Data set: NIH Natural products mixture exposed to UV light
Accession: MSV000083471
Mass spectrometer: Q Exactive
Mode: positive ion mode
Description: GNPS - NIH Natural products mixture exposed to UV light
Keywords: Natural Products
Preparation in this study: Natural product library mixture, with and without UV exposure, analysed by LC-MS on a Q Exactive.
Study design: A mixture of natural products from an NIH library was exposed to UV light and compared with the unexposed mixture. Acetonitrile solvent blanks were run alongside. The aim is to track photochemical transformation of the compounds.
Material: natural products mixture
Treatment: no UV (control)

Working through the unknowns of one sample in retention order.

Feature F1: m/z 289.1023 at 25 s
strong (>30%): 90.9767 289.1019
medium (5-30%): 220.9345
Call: Formula candidates: C13H22O3PS+, score 0.19. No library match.

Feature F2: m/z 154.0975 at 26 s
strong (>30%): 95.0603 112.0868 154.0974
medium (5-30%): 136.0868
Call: [M+H]+ of C7H11N3O, probably N-Acetylhistamine, CC(=O)NCCc1c[nH]cn1.
Peak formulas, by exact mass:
  95.0603 C5H7N2+ (piece *CCc1c[nH]cn1)
  112.0868 C5H10N3+ (loss of C2H2O)
  136.0868 C7H10N3+ (loss of H2O)
  154.0974 C7H12N3O+ (precursor)
Candidates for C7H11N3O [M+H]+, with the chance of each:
  0.88 N-Acetylhistamine, CC(=O)NCCc1c[nH]cn1
  0.12 none of these

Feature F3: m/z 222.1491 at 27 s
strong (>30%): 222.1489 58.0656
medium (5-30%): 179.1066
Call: [M]+ of C13H20NO2, probably 6,7-dimethoxy-2,2-dimethyl-1,2,3,4-tetrahydroisoquinolinium, COc1cc2c(cc1OC)C[N+](C)(C)CC2. Likely class: Tetrahydroisoquinolines.
Peak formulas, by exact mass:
  58.0656 C3H8N+ dimethyliminium
  179.1066 C11H15O2+ (loss of C2H5N)
  222.1489 C13H20NO2+ (precursor)
Candidates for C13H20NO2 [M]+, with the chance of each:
  0.73 6,7-dimethoxy-2,2-dimethyl-1,2,3,4-tetrahydroisoquinolinium, COc1cc2c(cc1OC)C[N+](C)(C)CC2
  0.27 none of these

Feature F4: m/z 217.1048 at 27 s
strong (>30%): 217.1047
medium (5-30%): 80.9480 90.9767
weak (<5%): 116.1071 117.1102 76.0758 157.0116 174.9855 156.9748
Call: By mass alone: 76.0758 C3H10NO+. No confident formula. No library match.

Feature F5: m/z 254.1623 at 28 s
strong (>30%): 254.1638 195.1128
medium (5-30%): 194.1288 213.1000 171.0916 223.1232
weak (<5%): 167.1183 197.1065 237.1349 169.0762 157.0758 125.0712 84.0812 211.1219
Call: By mass alone: 167.1183 C9H15N2O+. No confident formula. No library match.

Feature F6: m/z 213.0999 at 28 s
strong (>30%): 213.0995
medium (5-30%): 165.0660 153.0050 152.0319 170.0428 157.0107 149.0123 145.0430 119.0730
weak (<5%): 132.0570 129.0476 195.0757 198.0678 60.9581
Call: Tentative composition C11H14N2NaO+. This ion alone may not settle the call.

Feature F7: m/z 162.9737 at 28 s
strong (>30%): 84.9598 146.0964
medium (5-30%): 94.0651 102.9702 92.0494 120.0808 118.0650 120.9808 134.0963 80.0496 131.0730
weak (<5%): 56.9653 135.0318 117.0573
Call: Likely calcium adduct ion: CaC3H7O3S+.

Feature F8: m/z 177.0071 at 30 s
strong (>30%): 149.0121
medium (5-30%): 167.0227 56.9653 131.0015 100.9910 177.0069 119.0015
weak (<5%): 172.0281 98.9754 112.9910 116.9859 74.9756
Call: Likely calcium adduct ion: CaC4H9O5+.

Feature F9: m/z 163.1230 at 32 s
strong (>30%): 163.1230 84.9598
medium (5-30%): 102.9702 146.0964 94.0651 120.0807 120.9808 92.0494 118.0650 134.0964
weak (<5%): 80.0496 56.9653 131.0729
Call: The ion is C10H15N2+. Possibly formed in the source.

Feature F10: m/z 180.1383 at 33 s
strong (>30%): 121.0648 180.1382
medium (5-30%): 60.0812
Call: [M]+ of C11H18NO, probably Candicine, C[N+](C)(C)CCc1ccc(O)cc1.
Peak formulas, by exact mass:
  60.0812 C3H10N+ protonated trimethylamine
  121.0648 C8H9O+ (piece *CCc1ccc(O)cc1)
  180.1382 C11H18NO+ (precursor)
Candidates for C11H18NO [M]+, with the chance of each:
  0.88 Candicine, C[N+](C)(C)CCc1ccc(O)cc1
  0.12 none of these

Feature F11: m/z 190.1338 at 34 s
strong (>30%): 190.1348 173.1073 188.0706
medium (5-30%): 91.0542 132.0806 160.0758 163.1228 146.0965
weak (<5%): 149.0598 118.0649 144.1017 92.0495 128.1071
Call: Likely formula C11H15N3 ([M+H]+, ion C11H16N3+).
Peak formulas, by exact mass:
  91.0542 C7H7+ (loss of C4H9N3)
  92.0495 C6H6N+ (loss of C5H10N2)
  118.0649 C8H8N+ (loss of C3H8N2)
  132.0806 C9H10N+ (loss of C2H6N2)
  146.0965 C10H12N+ (loss of CH4N2)
  163.1228 C10H15N2+ (loss of HCN)
  173.1073 C11H13N2+ (loss of NH3)
  190.1348 C11H16N3+ (precursor)
Candidates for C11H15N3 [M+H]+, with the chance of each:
  0.17 N=CN1CCCCC1c1cccnc1 (in silico)
  0.83 none of these

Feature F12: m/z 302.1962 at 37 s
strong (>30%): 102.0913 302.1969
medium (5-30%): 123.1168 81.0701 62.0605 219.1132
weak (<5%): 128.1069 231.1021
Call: [M+H]+ of C15H27NO5; best candidate, uncertain: CC1(C)CC(OC(=O)CCC(=O)O)CC(C)(C)N1CCO.
Peak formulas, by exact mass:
  62.0605 C2H8NO+
  81.0701 C6H9+
  102.0913 C5H12NO+
  123.1168 C9H15+ (loss of C6H13NO5)
  128.1069 C7H14NO+ (loss of C8H14O4)
  302.1969 C15H28NO5+ (precursor)
Candidates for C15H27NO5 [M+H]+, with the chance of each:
  0.64 CC1(C)CC(OC(=O)CCC(=O)O)CC(C)(C)N1CCO
  0.05 CC1(C)CC(O)CC(C)(C)N1CCOC(=O)CCC(=O)O
  0.04 CCON1C(C)(C)CC(OC(=O)CCC(=O)O)CC1(C)C
  0.03 CC(O)N1C(C)(C)CC(OC(=O)CCC(=O)O)CC1(C)C
  0.24 none of these

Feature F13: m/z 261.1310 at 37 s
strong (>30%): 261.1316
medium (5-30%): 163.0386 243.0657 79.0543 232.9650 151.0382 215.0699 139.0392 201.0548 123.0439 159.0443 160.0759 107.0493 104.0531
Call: By mass alone: 107.0493 C7H7O+, 79.0543 C6H7+. No confident formula. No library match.

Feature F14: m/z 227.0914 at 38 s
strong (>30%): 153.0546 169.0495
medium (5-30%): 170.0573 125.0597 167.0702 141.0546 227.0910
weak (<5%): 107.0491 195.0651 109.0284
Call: [M+H]+ of C11H14O5; best candidate, uncertain: 2,6-dimethoxy-1-acetonylquinol, COC1=CC(=O)C=C(OC)C1(O)CC(C)=O.
Peak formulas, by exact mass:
  107.0491 C7H7O+ (loss of C4H8O4)
  125.0597 C7H9O2+ (loss of C4H6O3)
  141.0546 C7H9O3+ (loss of C4H6O2)
  153.0546 C8H9O3+ (loss of C3H6O2)
  167.0702 C9H11O3+ (loss of C2H4O2)
  169.0495 C8H9O4+ (loss of C3H6O)
  170.0573 C8H10O4+•
  227.0910 C11H15O5+ (precursor)
Candidates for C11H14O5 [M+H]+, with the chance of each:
  0.66 2,6-dimethoxy-1-acetonylquinol, COC1=CC(=O)C=C(OC)C1(O)CC(C)=O
  0.05 (2'-oxodelitpyrone A, CCC(=O)C(O)c1c(OC)cc(=O)oc1C
  0.03 COC1=C2C(=O)C(C)COC2(C)OC(O)=C1
  0.26 none of these

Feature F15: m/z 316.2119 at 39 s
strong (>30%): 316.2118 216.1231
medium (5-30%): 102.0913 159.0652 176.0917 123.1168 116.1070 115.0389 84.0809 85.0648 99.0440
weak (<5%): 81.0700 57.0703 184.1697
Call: [M+H]+ of C16H29NO5; best candidate, uncertain: COC(=O)CCC(=O)OCCN1C(C)(C)CC(O)CC1(C)C.
Peak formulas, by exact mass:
  81.0700 C6H9+
  84.0809 C5H10N+
  85.0648 C5H9O+
  99.0440 C5H7O2+
  102.0913 C5H12NO+
  115.0389 C5H7O3+
  116.1070 C6H14NO+
  123.1168 C9H15+ (loss of C7H15NO5)
  159.0652 C7H11O4+ (loss of C9H19NO)
  176.0917 C7H14NO4+ (loss of C9H16O)
  216.1231 C10H18NO4+ (loss of C6H12O)
  316.2118 C16H30NO5+ (precursor)
Candidates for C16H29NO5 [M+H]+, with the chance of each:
  0.65 COC(=O)CCC(=O)OCCN1C(C)(C)CC(O)CC1(C)C
  0.06 C=C(CC(=O)OC)OOCCN1C(C)(C)CC(O)CC1(C)C
  0.03 COC(=O)CCC(=O)OCCN1C(C)(C)CCC(O)C1(C)C
  0.26 none of these

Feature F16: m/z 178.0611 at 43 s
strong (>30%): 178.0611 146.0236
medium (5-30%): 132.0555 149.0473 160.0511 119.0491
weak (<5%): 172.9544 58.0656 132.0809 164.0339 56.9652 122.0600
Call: The ion is C8H8N3O2+.

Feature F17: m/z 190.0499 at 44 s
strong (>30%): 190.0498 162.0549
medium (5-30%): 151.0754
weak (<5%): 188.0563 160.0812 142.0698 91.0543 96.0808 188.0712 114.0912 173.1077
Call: Likely formula C10H7NO3 ([M+H]+, ion C10H8NO3+).
Peak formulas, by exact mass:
  91.0543 C7H7+ (loss of C3HNO3)
  162.0549 C9H8NO2+ (loss of CO)
  190.0498 C10H8NO3+ (precursor)
Candidates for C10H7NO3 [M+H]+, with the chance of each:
  0.14 Kynurenic acid, O=C(O)c1cc(=O)c2ccccc2[nH]1
  0.05 8-hydroxy-2-quinolinecarboxylic acid, O=C(O)c1ccc2cccc(O)c2n1
  0.04 (4-oxo-1H-quinolin-2-yl) formate, O=COc1cc(=O)c2ccccc2[nH]1
  0.77 none of these

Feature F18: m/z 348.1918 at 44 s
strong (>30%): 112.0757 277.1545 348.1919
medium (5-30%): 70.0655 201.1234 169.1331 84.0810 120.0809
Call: [M+H]+ of C18H25N3O4, probably CC(N)C(=O)N1CCC(C(=O)NC(Cc2ccccc2)C(=O)O)CC1. Likely class: Carboxylic acids and derivatives.
Peak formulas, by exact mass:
  70.0655 C4H8N+
  84.0810 C5H10N+ tetrahydropyridinium (piperidine type)
  112.0757 C6H10NO+
  120.0809 C8H10N+ phenylalanine immonium
  169.1331 C9H17N2O+ (loss of C9H9NO3)
  201.1234 C9H17N2O3+ (loss of C9H9NO)
  277.1545 C15H21N2O3+ (piece *N1CCC(C(=O)NC(Cc2ccccc2)C(=O)O)CC1)
  348.1919 C18H26N3O4+ (precursor)
Candidates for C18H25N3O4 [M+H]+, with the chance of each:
  0.79 CC(N)C(=O)N1CCC(C(=O)NC(Cc2ccccc2)C(=O)O)CC1
  0.21 none of these

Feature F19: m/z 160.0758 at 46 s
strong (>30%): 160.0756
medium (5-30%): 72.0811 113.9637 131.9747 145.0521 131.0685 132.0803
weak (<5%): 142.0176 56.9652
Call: Likely formula C10H9NO ([M+H]+, ion C10H10NO+).

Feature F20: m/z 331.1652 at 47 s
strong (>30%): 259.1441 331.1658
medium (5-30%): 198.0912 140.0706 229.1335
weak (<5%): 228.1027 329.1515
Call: [M+H]+ of C18H22N2O4; best candidate, uncertain: Quinocarcin, COc1cccc2c1C1COC3C4CC(C(=O)O)C(C(C2)N13)N4C.
Peak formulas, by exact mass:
  140.0706 C7H10NO2+ (loss of C11H13NO2)
  198.0912 C13H12NO+ (loss of C5H11NO3)
  228.1027 C14H14NO2+ (loss of C4H9NO2)
  229.1335 C14H17N2O+ (loss of C4H6O3)
  259.1441 C15H19N2O2+ (loss of C3H4O2)
  331.1658 C18H23N2O4+ (precursor)
Candidates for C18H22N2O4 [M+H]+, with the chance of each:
  0.57 Quinocarcin, COc1cccc2c1C1COC3C4CC(C(=O)O)C(C(C2)N13)N4C
  0.43 none of these

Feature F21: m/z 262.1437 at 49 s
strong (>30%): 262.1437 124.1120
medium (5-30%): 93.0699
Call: [M+H]+ of C15H19NO3; a weak lead is Cochlearine, CN1C2CCC1CC(OC(=O)c1cccc(O)c1)C2 or something close to it.
Peak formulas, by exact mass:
  93.0699 C7H9+ (loss of C8H11NO3)
  124.1120 C8H14N+ (loss of C7H6O3)
  262.1437 C15H20NO3+ (precursor)
Candidates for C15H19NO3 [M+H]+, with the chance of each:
  0.39 Cochlearine, CN1C2CCC1CC(OC(=O)c1cccc(O)c1)C2
  0.30 O-(4-Hydroxybenzoyl)tropine, CN1C2CCC1CC(OC(=O)c1ccc(O)cc1)C2
  0.31 none of these

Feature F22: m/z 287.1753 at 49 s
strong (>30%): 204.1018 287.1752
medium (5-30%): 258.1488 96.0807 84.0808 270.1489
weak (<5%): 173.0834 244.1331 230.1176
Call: [M+H]+ of C17H22N2O2, probably COc1cc2[nH]c3c(c2cc1OC)CCN1CCCCC31. Likely class: Indoles and derivatives.
Peak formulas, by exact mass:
  84.0808 C5H10N+ tetrahydropyridinium (piperidine type)
  96.0807 C6H10N+ (loss of C11H13NO2)
  204.1018 C12H14NO2+ (loss of C5H9N)
  258.1488 C16H20NO2+ (loss of CH3N)
  270.1489 C17H20NO2+ (loss of NH3)
  287.1752 C17H23N2O2+ (precursor)
Candidates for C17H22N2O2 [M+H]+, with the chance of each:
  0.77 COc1cc2[nH]c3c(c2cc1OC)CCN1CCCCC31
  0.23 none of these

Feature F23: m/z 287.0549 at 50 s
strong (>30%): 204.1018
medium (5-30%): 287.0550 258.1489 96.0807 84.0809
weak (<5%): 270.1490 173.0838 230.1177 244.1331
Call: By mass alone: 96.0807 C6H10N+, 84.0809 C5H10N+. No confident formula. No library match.

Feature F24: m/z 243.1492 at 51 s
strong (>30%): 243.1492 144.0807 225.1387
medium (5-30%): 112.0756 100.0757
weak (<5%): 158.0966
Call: [M+H]+ of C15H18N2O; best candidate, uncertain: 1,2,3,4,6,7,12,12b-octahydroindolo[2,3-a]quinolizin-1-ol, OC1CCCN2CCc3c([nH]c4ccccc34)C12. Likely class: Indoles and derivatives.
Peak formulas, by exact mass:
  100.0757 C5H10NO+ (loss of C10H9N)
  112.0756 C6H10NO+ (loss of C9H9N)
  144.0807 C10H10N+ (loss of C5H9NO)
  225.1387 C15H17N2+ (loss of H2O)
  243.1492 C15H19N2O+ (precursor)
Candidates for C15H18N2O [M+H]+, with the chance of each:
  0.54 1,2,3,4,6,7,12,12b-octahydroindolo[2,3-a]quinolizin-1-ol, OC1CCCN2CCc3c([nH]c4ccccc34)C12
  0.06 1,2,3,4,6,7,12,12b-octahydroindolo[2,3-a]quinolizin-4-ol, OC1CCCC2c3[nH]c4ccccc4c3CCN12
  0.40 none of these

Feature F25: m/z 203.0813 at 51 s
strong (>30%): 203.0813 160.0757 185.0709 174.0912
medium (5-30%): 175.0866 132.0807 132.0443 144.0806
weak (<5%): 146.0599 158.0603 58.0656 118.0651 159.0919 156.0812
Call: Likely formula C11H10N2O2 ([M+H]+, ion C11H11N2O2+). Likely class: Indoles and derivatives.
Peak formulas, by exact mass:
  132.0443 C8H6NO+ (loss of C3H5NO)
  132.0807 C9H10N+ (loss of C2HNO2)
  144.0806 C10H10N+ (loss of CHNO2)
  146.0599 C9H8NO+ (loss of C2H3NO)
  158.0603 C10H8NO+ (loss of CH3NO)
  160.0757 C10H10NO+ (loss of HNCO)
  175.0866 C10H11N2O+ (loss of CO)
  185.0709 C11H9N2O+ (loss of H2O)
  203.0813 C11H11N2O2+ (precursor)
Candidates, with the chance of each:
  0.16 O=C=NCCc1c[nH]c2ccc(O)cc12 as [M+H]+ (in silico)
  0.09 spiro[1H-indole-3,3'-pyrrolidine]-2,2'-dione, O=C1NCCC12C(=O)Nc1ccccc12 as [M+H]+
  0.06 2-(5-hydroxy-1H-indol-3-yl)ethylcarbamic acid, O=C(O)NCCc1c[nH]c2ccc(O)cc12 as [M+H-H2O]+
  0.69 none of these

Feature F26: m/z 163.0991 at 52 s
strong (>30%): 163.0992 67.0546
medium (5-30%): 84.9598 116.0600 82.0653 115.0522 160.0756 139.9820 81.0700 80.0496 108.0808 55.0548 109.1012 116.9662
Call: By mass alone: 109.1012 C8H13+, 108.0808 C7H10N+, 82.0653 C5H8N+, 80.0496 C5H6N+. No confident formula. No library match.

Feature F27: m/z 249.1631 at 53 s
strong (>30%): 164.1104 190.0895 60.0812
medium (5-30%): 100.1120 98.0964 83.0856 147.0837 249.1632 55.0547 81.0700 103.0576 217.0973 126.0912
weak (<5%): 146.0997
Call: [M+H]+ of C11H24N2O2S; best candidate, uncertain: 1-(6-methylsulfinylhexyl)-3-propan-2-ylurea, CC(C)NC(=O)NCCCCCC[S+](C)[O-]. Likely class: Organic carbonic acids and derivatives.
Peak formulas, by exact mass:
  55.0547 C4H7+ (loss of C7H18N2O2S)
  60.0812 C3H10N+ (loss of C8H15NO2S)
  81.0700 C6H9+ (loss of C5H16N2O2S)
  83.0856 C6H11+ (loss of C5H14N2O2S)
  98.0964 C6H12N+ (loss of C5H13NO2S)
  100.1120 C6H14N+ (loss of C5H11NO2S)
  103.0576 C5H11S+ (loss of C6H14N2O2)
  126.0912 C7H12NO+ (loss of C4H13NOS)
  147.0837 C7H15OS+ (loss of C4H10N2O)
  164.1104 C7H18NOS+ (loss of C4H7NO)
  190.0895 C8H16NO2S+ (loss of C3H9N)
  249.1632 C11H25N2O2S+ (precursor)
Candidates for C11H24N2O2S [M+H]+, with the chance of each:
  0.67 1-(6-methylsulfinylhexyl)-3-propan-2-ylurea, CC(C)NC(=O)NCCCCCC[S+](C)[O-]
  0.33 none of these

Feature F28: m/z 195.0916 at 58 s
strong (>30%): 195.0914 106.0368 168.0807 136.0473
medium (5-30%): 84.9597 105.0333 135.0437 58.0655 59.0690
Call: Neutral losses: HCN to 168.0807. By mass alone: 58.0655 C3H8N+. No confident formula. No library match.

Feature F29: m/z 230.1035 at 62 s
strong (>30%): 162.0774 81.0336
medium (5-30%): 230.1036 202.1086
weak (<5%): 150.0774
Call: [M+H]+ of C11H11N5O; a weak lead is Cn1cnc2c(NCc3ccco3)ncnc21 or something close to it.
Peak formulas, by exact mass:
  81.0336 C5H5O+ (loss of C6H7N5)
  162.0774 C7H8N5+ (loss of C4H4O)
  202.1086 C10H12N5+ (loss of CO)
  230.1036 C11H12N5O+ (precursor)
Candidates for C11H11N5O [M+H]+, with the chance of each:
  0.17 Cn1cnc2c(NCc3ccco3)ncnc21
  0.83 none of these
